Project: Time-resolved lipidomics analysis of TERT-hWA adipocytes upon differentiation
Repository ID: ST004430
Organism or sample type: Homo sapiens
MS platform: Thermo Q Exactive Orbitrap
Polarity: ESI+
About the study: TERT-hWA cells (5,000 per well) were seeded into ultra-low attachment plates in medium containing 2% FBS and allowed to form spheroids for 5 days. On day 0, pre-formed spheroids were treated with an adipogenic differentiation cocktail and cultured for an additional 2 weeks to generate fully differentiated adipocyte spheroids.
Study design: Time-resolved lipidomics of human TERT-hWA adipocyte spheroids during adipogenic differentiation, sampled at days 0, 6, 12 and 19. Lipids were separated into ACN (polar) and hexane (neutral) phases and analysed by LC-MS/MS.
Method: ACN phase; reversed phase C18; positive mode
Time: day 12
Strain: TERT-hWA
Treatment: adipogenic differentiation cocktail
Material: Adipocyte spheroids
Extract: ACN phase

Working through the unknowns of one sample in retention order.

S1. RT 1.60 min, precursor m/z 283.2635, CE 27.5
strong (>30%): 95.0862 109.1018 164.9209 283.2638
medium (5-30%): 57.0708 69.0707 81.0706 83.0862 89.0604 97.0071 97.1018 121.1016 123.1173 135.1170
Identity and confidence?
Likely formula C18H34O2 ([M+H]+, ion C18H35O2+). Confidence 0.90. The spectrum may be mixed.
Peaks: 57.0708 C4H9+; 69.0707 C5H9+; 81.0706 C6H9+; 83.0862 C6H11+; 95.0862 C7H11+; 97.1018 C7H13+; 109.1018 C8H13+; 121.1016 C9H13+; 123.1173 C9H15+; 135.1170 C10H15+; 283.2638 precursor

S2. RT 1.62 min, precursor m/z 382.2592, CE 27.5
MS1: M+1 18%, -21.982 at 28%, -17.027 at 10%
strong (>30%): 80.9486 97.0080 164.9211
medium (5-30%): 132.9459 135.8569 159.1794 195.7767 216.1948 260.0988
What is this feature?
Tentative composition C21H36NO5+. A better scan would help confirm this. Some main peaks are unassigned, so the spectrum may be mixed.

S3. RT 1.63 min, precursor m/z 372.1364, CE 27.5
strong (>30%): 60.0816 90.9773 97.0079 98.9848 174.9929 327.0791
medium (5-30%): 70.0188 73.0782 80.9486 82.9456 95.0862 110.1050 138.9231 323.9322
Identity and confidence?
Mass differences fit C2H7N to 327.0791. Small ions: 95.0862 C7H11+. The spectrum may be mixed.

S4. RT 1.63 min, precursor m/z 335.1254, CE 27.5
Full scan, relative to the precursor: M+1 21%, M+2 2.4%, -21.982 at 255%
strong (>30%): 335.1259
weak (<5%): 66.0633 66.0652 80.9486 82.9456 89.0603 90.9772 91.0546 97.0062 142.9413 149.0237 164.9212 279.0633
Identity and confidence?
The ion is C19H20NaO4+. Another ion of the same compound would help confirm this.

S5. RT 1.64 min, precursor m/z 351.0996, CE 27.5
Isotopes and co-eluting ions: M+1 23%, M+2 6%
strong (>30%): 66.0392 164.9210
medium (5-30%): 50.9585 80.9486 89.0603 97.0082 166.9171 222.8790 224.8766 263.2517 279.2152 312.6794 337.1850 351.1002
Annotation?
The ion is C19H20KO4+. Another ion of the same compound would help confirm this. Some main peaks are unassigned, so the spectrum may be mixed.

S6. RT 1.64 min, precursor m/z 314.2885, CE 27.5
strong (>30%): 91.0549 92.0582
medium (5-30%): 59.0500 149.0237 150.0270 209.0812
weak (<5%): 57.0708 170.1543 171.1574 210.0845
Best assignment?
Likely formula C18H36N2O2 ([M+H]+, ion C18H37N2O2+). What was isolated is the M+1 isotope of that ion. Confidence 0.91. The spectrum may be mixed.

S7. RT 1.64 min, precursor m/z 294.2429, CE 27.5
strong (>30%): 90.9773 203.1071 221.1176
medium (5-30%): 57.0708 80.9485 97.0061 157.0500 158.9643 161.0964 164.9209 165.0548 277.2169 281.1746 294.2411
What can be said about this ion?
The ion is C18H32NO2+. Another ion of the same compound would help confirm this. Some main peaks are unassigned, so the spectrum may be mixed. The spectrum may be mixed.

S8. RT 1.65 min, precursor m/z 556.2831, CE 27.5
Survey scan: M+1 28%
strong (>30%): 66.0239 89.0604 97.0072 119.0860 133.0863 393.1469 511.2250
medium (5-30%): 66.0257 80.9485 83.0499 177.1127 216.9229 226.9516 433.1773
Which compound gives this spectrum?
Mass differences fit C2H7N to 511.2250. Small ions: 133.0863 C6H13O3+, 119.0860 C9H11+, 89.0604 C4H9O2+. Often a marker: 133.0863 (polyethylene glycol unit), 89.0604 (polyethylene glycol unit); isomers are possible.

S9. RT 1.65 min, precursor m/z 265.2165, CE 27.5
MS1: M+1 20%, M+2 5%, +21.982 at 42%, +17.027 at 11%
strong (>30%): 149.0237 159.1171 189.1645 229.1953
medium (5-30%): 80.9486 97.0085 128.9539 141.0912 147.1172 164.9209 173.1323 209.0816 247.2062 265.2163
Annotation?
The ion is C17H29O2+. Some main peaks are unassigned, so the spectrum may be mixed.

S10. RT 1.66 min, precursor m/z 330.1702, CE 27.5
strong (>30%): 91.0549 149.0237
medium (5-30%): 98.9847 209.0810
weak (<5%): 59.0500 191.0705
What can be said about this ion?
Likely Benzyl butyl phthalate, CCCCOC(=O)c1ccccc1C(=O)OCc1ccccc1 or a close isomer (C19H20O4, [M+NH4]+). Likely class: Benzene and substituted derivatives. Confidence 0.81. The spectrum may be mixed.
Chance of each structure for C19H20O4 [M+NH4]+: Benzyl butyl phthalate, CCCCOC(=O)c1ccccc1C(=O)OCc1ccccc1, p=0.81; other, p=0.19
Peaks: 59.0500 C3H7O+; 91.0549 C7H7+; 149.0237 C8H5O3+; 191.0705 C11H11O3+; 209.0810 C11H13O4+

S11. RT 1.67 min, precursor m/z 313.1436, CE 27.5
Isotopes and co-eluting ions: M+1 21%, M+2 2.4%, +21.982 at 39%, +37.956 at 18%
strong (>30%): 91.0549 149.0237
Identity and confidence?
Likely Benzyl butyl phthalate, CCCCOC(=O)c1ccccc1C(=O)OCc1ccccc1 or a close isomer (C19H20O4, [M+H]+). Likely class: Benzene and substituted derivatives. Confidence 0.82.
Chance of each structure for C19H20O4 [M+H]+: Benzyl butyl phthalate, CCCCOC(=O)c1ccccc1C(=O)OCc1ccccc1, p=0.82; other, p=0.18
Peaks: 91.0549 C7H7+; 149.0237 C8H5O3+

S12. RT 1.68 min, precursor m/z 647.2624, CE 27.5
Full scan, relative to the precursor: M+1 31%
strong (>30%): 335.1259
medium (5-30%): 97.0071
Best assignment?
Likely Benzyl butyl phthalate, CCCCOC(=O)c1ccccc1C(=O)OCc1ccccc1 or a close isomer (C19H20O4, [2M+Na]+). Likely class: Benzene and substituted derivatives. Another ion of the same compound would help confirm this. Confidence 0.77.
Peaks: 335.1259 C19H20NaO4+

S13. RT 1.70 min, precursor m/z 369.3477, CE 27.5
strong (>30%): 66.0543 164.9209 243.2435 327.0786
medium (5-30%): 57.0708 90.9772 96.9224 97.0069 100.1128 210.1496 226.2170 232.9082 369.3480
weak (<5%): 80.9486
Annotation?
Tentative composition C22H45N2O2+. The spectrum may be mixed.

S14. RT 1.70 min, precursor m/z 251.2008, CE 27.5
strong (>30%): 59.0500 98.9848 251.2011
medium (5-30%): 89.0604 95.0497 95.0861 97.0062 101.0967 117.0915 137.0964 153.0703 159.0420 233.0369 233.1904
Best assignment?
Likely formula C16H26O2 ([M+H]+, ion C16H27O2+). Confidence 0.74. The spectrum may be mixed.
Chance of each structure for C16H26O2 [M+H]+: Sclareolide, CC1(C)CCCC2(C)C1CCC1(C)OC(=O)CC12, p=0.06; CC1(C)OC2(O)C3CCCCC3C3CCC1C32C, p=0.04; other, p=0.90
Peaks: 59.0500 C3H7O+; 95.0497 C6H7O+; 95.0861 C7H11+; 101.0967 C6H13O+; 117.0915 C6H13O2+; 137.0964 C9H13O+; 233.1904 C16H25O+; 251.2011 precursor

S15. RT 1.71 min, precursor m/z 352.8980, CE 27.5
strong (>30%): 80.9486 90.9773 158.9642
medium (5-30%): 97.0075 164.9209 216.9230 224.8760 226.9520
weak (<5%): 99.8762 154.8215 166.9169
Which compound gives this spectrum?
Likely inorganic or metal-containing ion. Confidence 0.80. The spectrum may be mixed.

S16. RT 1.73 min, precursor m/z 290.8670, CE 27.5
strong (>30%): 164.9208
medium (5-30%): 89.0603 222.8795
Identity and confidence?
Likely inorganic or metal-containing ion. Confidence 0.80.

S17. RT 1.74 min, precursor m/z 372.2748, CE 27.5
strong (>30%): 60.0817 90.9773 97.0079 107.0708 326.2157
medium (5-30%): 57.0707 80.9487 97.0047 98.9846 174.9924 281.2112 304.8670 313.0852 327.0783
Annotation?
Small ions: 107.0708 C4H11O3+. The spectrum may be mixed.

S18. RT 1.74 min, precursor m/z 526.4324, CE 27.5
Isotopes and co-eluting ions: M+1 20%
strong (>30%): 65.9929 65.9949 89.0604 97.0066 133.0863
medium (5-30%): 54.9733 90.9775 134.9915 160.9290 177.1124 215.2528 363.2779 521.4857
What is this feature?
Likely formula C27H56O8 ([M+NH4]+, ion C27H60NO8+). Likely class: Organooxygen compounds. A better scan would help confirm this. Confidence 0.86.
Chance of each structure for C27H56O8 [M+NH4]+: CCCCCCCCCCCCCOCCOCCOCCOCCOCCOCCOCCO, p=0.22; CC(C)CCCCCCCCCCOCCOCCOCCOCCOCCOCCOCCO, p=0.06; CCCCCCCCCCCC(C)OCCOCCOCCOCCOCCOCCOCCO (in silico), p=0.03; other, p=0.69

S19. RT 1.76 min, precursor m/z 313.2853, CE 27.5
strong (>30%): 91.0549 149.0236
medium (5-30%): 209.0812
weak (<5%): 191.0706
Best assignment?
Tentative composition C18H37N2O2+. Confidence 0.60. The spectrum may be mixed.
Peaks: 91.0549 C7H7+

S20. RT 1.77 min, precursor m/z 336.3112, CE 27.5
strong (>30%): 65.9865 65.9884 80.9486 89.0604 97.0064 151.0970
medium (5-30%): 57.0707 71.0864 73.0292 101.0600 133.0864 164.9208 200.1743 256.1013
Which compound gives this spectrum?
[M+NH4]+ of C18H38O4; a weak lead is Triethylene Glycol Monododecyl Ether, CCCCCCCCCCCCOCCOCCOCCO or something close to it. Likely class: Organooxygen compounds. Confidence 0.64. The spectrum may be mixed.
Chance of each structure for C18H38O4 [M+NH4]+: Triethylene Glycol Monododecyl Ether, CCCCCCCCCCCCOCCOCCOCCO, p=0.64; 2-[2-(2-dodecan-3-yloxyethoxy)ethoxy]ethanol, CCCCCCCCCC(CC)OCCOCCOCCO, p=0.05; 2-[2-(2-dodecan-2-yloxyethoxy)ethoxy]ethanol, CCCCCCCCCCC(C)OCCOCCOCCO, p=0.05; other, p=0.26
Peaks: 57.0707 C4H9+; 71.0864 C5H11+; 73.0292 C3H5O2+; 101.0600 C5H9O2+; 151.0970 C6H15O4+

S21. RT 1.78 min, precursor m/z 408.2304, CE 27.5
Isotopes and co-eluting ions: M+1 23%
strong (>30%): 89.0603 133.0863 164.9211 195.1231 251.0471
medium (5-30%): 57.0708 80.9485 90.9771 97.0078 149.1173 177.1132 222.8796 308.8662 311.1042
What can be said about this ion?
Small ions: 149.1173 C7H17O3+, 133.0863 C6H13O3+, 89.0603 C4H9O2+. Often a marker: 133.0863 (polyethylene glycol unit), 89.0603 (polyethylene glycol unit); isomers are possible.

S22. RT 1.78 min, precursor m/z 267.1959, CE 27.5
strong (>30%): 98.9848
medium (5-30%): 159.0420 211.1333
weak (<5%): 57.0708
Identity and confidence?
The ion is C16H27O3+. A better scan would help confirm this. Some main peaks are unassigned, so the spectrum may be mixed. The spectrum may be mixed.

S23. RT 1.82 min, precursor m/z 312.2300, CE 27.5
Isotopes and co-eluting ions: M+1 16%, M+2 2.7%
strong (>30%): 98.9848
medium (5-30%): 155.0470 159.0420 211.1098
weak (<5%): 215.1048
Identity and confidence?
Likely formula C14H31O4P ([M+NH4]+, ion C14H35NO4P+). Likely class: Organic phosphoric acids and derivatives. Confidence 0.71.
Chance of each structure for C14H31O4P [M+NH4]+: dibutyl hexyl phosphate, CCCCCCOP(=O)(OCCCC)OCCCC, p=0.11; butyl ethyl octyl phosphate, CCCCCCCCOP(=O)(OCC)OCCCC, p=0.04; other, p=0.85
Peaks: 98.9848 H4O4P+; 155.0470 C4H12O4P+; 211.1098 C8H20O4P+

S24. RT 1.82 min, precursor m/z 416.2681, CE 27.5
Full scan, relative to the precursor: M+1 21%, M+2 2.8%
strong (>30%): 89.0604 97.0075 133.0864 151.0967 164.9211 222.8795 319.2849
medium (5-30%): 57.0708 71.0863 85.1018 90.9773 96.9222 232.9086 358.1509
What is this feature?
The ion is C18H42NO7S+. Likely class: Organic sulfuric acids and derivatives. Confidence 0.94.
Peaks: 57.0708 C4H9+; 71.0863 C5H11+; 85.1018 C6H13+; 89.0604 C4H9O2+; 133.0864 C6H13O3+; 151.0967 C6H15O4+; 319.2849 C18H39O4+

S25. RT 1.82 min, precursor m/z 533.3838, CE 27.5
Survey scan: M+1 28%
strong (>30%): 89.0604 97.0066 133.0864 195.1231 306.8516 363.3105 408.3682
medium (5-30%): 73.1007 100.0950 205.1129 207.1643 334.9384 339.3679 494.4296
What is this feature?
Small ions: 133.0864 C6H13O3+, 89.0604 C4H9O2+. Often a marker: 133.0864 (polyethylene glycol unit), 89.0604 (polyethylene glycol unit); isomers are possible.

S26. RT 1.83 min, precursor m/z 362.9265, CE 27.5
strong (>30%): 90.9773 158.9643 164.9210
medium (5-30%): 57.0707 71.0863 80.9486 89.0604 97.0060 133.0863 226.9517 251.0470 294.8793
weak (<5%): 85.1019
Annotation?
Probably not a sample metabolite as such: salt cluster ion, C5H5O10Na6+. Confidence 0.94. The spectrum may be mixed.

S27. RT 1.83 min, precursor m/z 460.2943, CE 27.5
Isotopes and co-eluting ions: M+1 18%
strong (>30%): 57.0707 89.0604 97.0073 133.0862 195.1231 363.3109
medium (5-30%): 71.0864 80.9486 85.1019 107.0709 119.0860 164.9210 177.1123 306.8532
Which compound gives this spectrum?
Tentative composition C20H46NO8S+. Confidence 0.58.
Chance of each structure for C20H42O8S [M+NH4]+: CCCCCCCCCCCCOCCOCCOCCOCCOS(=O)(=O)O, p=0.44; other, p=0.56
Peaks: 57.0707 C4H9+; 71.0864 C5H11+; 85.1019 C6H13+; 89.0604 C4H9O2+; 107.0709 C4H11O3+; 119.0860 C9H11+; 133.0862 C6H13O3+; 177.1123 C8H17O4+; 195.1231 C8H19O5+; 363.3109 C20H43O5+

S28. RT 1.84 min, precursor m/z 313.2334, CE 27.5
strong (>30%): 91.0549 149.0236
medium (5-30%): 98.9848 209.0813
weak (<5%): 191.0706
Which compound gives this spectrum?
Tentative composition C14H35NO4P+. Likely class: Organic phosphoric acids and derivatives. What was isolated is the M+1 isotope of that ion. Confidence 0.71. The spectrum may be mixed.

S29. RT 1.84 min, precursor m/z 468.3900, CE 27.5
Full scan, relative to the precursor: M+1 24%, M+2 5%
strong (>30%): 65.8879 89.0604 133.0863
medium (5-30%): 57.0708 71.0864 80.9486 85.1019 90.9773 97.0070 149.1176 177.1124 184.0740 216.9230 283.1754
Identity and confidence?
Likely formula C24H50O7 ([M+NH4]+, ion C24H54NO7+). Likely class: Organooxygen compounds. Confidence 0.76.
Chance of each structure for C24H50O7 [M+NH4]+: Hexaethylene glycol monododecyl ether, CCCCCCCCCCCCOCCOCCOCCOCCOCCOCCO, p=0.19; other, p=0.81
Peaks: 57.0708 C4H9+; 71.0864 C5H11+; 85.1019 C6H13+; 149.1176 C7H17O3+; 283.1754 C12H27O7+
